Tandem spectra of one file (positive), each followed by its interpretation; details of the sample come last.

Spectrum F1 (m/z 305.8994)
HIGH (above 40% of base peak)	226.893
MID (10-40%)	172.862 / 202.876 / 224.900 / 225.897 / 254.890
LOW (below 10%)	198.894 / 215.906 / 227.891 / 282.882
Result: Reads as inorganic or metal-containing ion. (p = 0.65). Retention time: 12.5 min.

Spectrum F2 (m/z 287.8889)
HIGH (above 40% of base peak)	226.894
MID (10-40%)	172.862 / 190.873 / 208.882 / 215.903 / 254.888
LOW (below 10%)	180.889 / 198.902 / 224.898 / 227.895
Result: Reads as inorganic or metal-containing ion. (p = 0.80). Retention time: 12.6 min.

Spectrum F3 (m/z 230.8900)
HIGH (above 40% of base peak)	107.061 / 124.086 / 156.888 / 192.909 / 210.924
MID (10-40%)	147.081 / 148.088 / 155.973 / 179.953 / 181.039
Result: Best ion formula, uncertain: C4HBrNaO5+. Retention time: 12.8 min.

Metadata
Organism or sample type: Atta texana
Instrument: maXis
Study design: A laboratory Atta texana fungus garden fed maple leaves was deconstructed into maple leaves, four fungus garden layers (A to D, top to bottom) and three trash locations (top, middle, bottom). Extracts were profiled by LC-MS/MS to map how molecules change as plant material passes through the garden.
Extract: dichloromethane-methanol (2:1)
Material: fungus garden
Setting: fungus garden layer A
Method: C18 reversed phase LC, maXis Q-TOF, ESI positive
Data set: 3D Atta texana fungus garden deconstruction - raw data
